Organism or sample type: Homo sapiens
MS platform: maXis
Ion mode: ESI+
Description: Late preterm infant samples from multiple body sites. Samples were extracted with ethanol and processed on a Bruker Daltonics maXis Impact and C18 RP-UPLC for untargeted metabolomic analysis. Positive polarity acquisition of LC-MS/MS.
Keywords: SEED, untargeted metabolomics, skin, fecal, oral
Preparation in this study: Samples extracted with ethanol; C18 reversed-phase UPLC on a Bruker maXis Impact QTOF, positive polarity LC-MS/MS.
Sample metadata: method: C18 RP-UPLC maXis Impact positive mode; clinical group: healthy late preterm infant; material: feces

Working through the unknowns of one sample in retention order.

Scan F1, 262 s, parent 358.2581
VERY STRONG [70-100%]: 163.0759 [C10H11O2+ loss of C9H25NO3],105.0343 [C7H5O+]. MEDIUM [10-30%]: 135.1173 [C10H15+],209.1168,356.2420. WEAK [0-10%]: 93.0697 [C7H9+],109.1006 [C8H13+],107.0870,97.0671,181.1231 [C11H17O2+ loss of C8H19NO3],157.0905,266.2177,79.0538 [C6H7+],135.0854,85.0319,173.1326 [C13H17+ loss of C6H19NO5],312.2487,137.0938,139.0771,195.1010 [C11H15O3+ loss of C8H21NO2],91.0540 [C7H7+],99.0470.
Annotation: The ion is C19H36NO5+. A better scan would help confirm this. Estimated probability 0.90.

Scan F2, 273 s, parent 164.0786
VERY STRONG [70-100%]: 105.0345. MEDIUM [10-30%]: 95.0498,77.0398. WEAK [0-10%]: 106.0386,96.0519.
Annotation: The ion is C10H11O2+. What was isolated is the M+1 isotope of that ion. Estimated probability 0.97.

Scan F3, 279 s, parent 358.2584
VERY STRONG [70-100%]: 137.1324 [C10H17+],95.0861 [C7H11+],358.2590 [C19H36NO5+ precursor]. STRONG [30-70%]: 155.1432 [C10H19O+],81.0706 [C6H9+]. MEDIUM [10-30%]: 144.1008 [C7H14NO2+],163.0754 [C10H11O2+ loss of C9H25NO3]. WEAK [0-10%]: 105.0335 [C7H5O+],138.1364,85.0289 [C4H5O2+],299.1835 [C16H27O5+ loss of C3H9N],96.0890,145.0497 [C6H9O4+],156.1460,67.0563,79.0559,83.0859,82.0721,109.1003,164.0777,162.1137,300.1895.
Annotation: Ion C19H36NO5+, likely [M+H]+ of C19H35NO5; structure open. Estimated probability 0.79.

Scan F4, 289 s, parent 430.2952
VERY STRONG [70-100%]: 227.1271 [C12H19O4+],245.1384. STRONG [30-70%]: 125.0963 [C8H13O+],189.1122 [C9H17O4+],171.1033,97.1020 [C7H13+]. MEDIUM [10-30%]: 107.0856 [C8H11+],415.2336,319.2426 [C24H31+ loss of C2H9NO4],217.1460,397.2227,427.2658,412.2870 [C26H38NO3+ loss of H2O],337.2516 [C24H33O+ loss of C2H7NO3],147.1165 [C11H15+],133.1005 [C10H13+],153.0907 [C9H13O2+],109.1027,213.1629 [C16H21+],143.1069 [C8H15O2+],149.0618,157.0976.
Annotation: Ion formula probably C26H40NO4+. May be an in-source fragment. Estimated probability 0.80.

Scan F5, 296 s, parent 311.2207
VERY STRONG [70-100%]: 149.0592 [C9H9O2+ loss of C9H22O2]. STRONG [30-70%]: 105.0334 [C7H5O+]. MEDIUM [10-30%]: 149.0952 [C10H13O+ loss of C8H18O3],293.2122 [C18H29O3+ loss of H2O],145.1015 [C11H13+ loss of C7H18O4],163.1125 [C11H15O+ loss of C7H16O3],107.0858 [C8H11+],151.1138,79.0552 [C6H7+],193.1223 [C12H17O2+ loss of C6H14O2]. WEAK [0-10%]: 131.0861 [C10H11+ loss of C8H20O4],159.1156 [C12H15+ loss of C6H16O4],121.1005 [C9H13+ loss of C9H18O4],291.1966,165.0914 [C10H13O2+ loss of C8H18O2],119.0861 [C9H11+ loss of C9H20O4],135.0799 [C9H11O+ loss of C9H20O3],95.0491 [C6H7O+],81.0710 [C6H9+],165.1278 [C11H17O+ loss of C7H14O3],109.0987,125.0944.
Annotation: Ion C18H31O4+, likely [M+H]+ of C18H30O4; structure open. Estimated probability 0.82.

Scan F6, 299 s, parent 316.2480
VERY STRONG [70-100%]: 149.0594 [C9H9O2+ loss of C8H25NO2]. STRONG [30-70%]: 105.0336 [C7H5O+],85.0290 [C4H5O2+]. MEDIUM [10-30%]: 316.2482 [C17H34NO4+ precursor],150.0633. WEAK [0-10%]: 257.1739 [C14H25O4+ loss of C3H9N],144.1014 [C7H14NO2+ loss of C10H20O2],155.1427,106.0365,111.0806,145.1027,125.0975,97.1015,83.0868,157.0849,258.1786,86.0326,95.0482.
Annotation: Ion formula probably C17H34NO4+. Estimated probability 0.69.

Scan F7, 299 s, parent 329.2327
VERY STRONG [70-100%]: 149.0595 [C9H9O2+ loss of C9H24O3]. MEDIUM [10-30%]: 105.0334 [C7H5O+],193.1230,293.2112 [C18H29O3+ loss of 2 H2O],211.1319 [C12H19O3+ loss of C6H14O2],109.1010 [C8H13+],157.1230 [C9H17O2+ loss of C9H16O3],139.1125 [C9H15O+ loss of C9H18O4],95.0864 [C7H11+],151.1125 [C10H15O+ loss of C8H18O4],85.0298. WEAK [0-10%]: 155.1066 [C9H15O2+ loss of C9H18O3],107.0855 [C8H11+],121.1008 [C9H13+],175.1120 [C12H15O+ loss of C6H18O4],97.1012 [C7H13+],93.0702 [C7H9+],123.0808 [C8H11O+],83.0502 [C5H7O+],95.0499 [C6H7O+],81.0343 [C5H5O+],125.0960 [C8H13O+].
Annotation: Tentatively the lipid FA 18:2;O3 (C18H32O5, [M+H]+). Estimated probability 0.58.

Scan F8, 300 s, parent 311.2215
VERY STRONG [70-100%]: 149.0592 [C9H9O2+ loss of C9H22O2]. STRONG [30-70%]: 105.0341 [C7H5O+]. MEDIUM [10-30%]: 109.1015 [C8H13+],151.1109 [C10H15O+ loss of C8H16O3],139.1121 [C9H15O+ loss of C9H16O3],293.2092 [C18H29O3+ loss of H2O],107.0856 [C8H11+],121.1013 [C9H13+ loss of C9H18O4],155.1076 [C9H15O2+ loss of C9H16O2],133.1024 [C10H13+ loss of C8H18O4],93.0698 [C7H9+],81.0710 [C6H9+],105.0712 [C8H9+],95.0866 [C7H11+],125.0967 [C8H13O+ loss of C10H18O3]. WEAK [0-10%]: 119.0843 [C9H11+ loss of C9H20O4],137.0968 [C9H13O+ loss of C9H18O3],149.0964 [C10H13O+ loss of C8H18O3],173.1195,163.1134,83.0502 [C5H7O+],145.1023 [C11H13+ loss of C7H18O4].
Annotation: Ion C18H31O4+, likely [M+H]+ of C18H30O4; structure open. Estimated probability 0.74.
Possible structures for C18H30O4 [M+H]+ (probability): Sterebin A, CC(=O)C=CC1C(C)(O)C(O)C(O)C2C(C)(C)CCCC21C 0.26; something else 0.74

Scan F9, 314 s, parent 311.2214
VERY STRONG [70-100%]: 149.0596 [C9H9O2+ loss of C9H22O2]. STRONG [30-70%]: 105.0339 [C7H5O+]. MEDIUM [10-30%]: 149.0962 [C10H13O+ loss of C8H18O3],165.0913 [C10H13O2+ loss of C8H18O2],275.2015 [C18H27O2+ loss of 2 H2O]. WEAK [0-10%]: 109.1020 [C8H13+],105.0697 [C8H9+],123.0794 [C8H11O+ loss of C10H20O3],91.0557,119.0849 [C9H11+ loss of C9H20O4],109.0636 [C7H9O+],125.0961 [C8H13O+ loss of C10H18O3],121.0647 [C8H9O+ loss of C10H22O3],95.0866 [C7H11+],133.1031,135.1166 [C10H15+ loss of C8H16O4],81.0720,93.0687 [C7H9+],215.0243,147.0809 [C10H11O+ loss of C8H20O3],159.1186,171.1128.
Annotation: Ion formula probably C18H31O4+. Estimated probability 0.82.

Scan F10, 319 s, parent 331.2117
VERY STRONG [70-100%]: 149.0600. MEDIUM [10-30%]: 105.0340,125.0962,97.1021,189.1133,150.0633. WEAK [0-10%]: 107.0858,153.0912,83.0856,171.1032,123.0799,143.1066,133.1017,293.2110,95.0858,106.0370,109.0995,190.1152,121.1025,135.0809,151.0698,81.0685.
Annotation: Tentative formulas, best first: C17H31O6+, score 0.63. If right, neutral C17H30O6, [M+H]+. Under C17H31O6+: fragment formulas: 189.1133 C9H17O4+, 153.0912 C9H13O2+, 149.0600 C9H9O2+, 125.0962 C8H13O+, 107.0858 C8H11+, 105.0340 C7H5O+, 97.1021 C7H13+, 83.0856 C6H11+. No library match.

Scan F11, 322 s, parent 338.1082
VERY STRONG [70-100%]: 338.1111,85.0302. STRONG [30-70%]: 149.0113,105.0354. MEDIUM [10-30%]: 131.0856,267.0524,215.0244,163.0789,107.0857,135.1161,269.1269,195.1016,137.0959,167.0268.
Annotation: Ion formula probably C18H18NaO5+. What was isolated is the M+1 isotope of that ion.

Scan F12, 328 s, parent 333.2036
VERY STRONG [70-100%]: 149.0602 [C9H9O2+ loss of C11H20O2]. MEDIUM [10-30%]: 105.0340 [C7H5O+],150.0625. WEAK [0-10%]: 333.2031 [C20H29O4+ precursor],215.0246,133.1024,106.0374,125.0946,95.0849,149.0934,283.1260,82.0748,83.0880,245.0693,151.1134,111.0813,331.1858,179.0039.
Annotation: Ion formula probably C20H29O4+. A better scan would help confirm this. Estimated probability 0.66.

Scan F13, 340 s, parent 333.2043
VERY STRONG [70-100%]: 149.0600 [C9H9O2+ loss of C11H20O2]. MEDIUM [10-30%]: 105.0332 [C7H5O+],150.0632. WEAK [0-10%]: 333.2010,215.0233,197.0096,106.0391,93.0704,125.0974,269.1162,267.0577,285.0574,131.0838,95.0859,317.1887.
Annotation: Ion formula probably C20H29O4+. A better scan would help confirm this. Estimated probability 0.76.

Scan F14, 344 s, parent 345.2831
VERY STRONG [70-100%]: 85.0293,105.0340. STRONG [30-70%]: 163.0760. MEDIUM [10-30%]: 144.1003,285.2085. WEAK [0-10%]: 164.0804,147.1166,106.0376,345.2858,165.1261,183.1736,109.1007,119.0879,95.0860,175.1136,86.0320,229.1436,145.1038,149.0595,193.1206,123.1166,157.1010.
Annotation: Ion formula probably C19H38NO4+. What was isolated is the M+1 isotope of that ion. Estimated probability 0.55.

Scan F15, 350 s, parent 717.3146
VERY STRONG [70-100%]: 299.1395 [C17H19N2O3+]. STRONG [30-70%]: 177.0545 [C10H9O3+]. MEDIUM [10-30%]: 300.1426,431.1809,145.0285 [C9H5O2+],407.2383. WEAK [0-10%]: 432.1866,137.0604 [C8H9O2+],178.0578,335.2220,253.1351 [C16H17N2O+],403.2044,409.1645,715.3957,299.0833,409.2574,369.1996,149.0601,409.2223,241.1346,405.2227,89.0607.
Annotation: [M+H]+ of C38H44N4O10; a weak lead is C=CC1=C(C)C(=Cc2[nH]c(Cc3[nH]c(C=C4NC(=O)C(C)=C4C=C)c(C)c3CCC(=O)O)c(CCC(=O)OC3OCC(O)C(O)C3O)c2C)NC1=O or something close to it. Estimated probability 0.51.
Possible structures for C38H44N4O10 [M+H]+ (probability): C=CC1=C(C)C(=Cc2[nH]c(Cc3[nH]c(C=C4NC(=O)C(C)=C4C=C)c(C)c3CCC(=O)O)c(CCC(=O)OC3OCC(O)C(O)C3O)c2C)NC1=O 0.51; something else 0.49
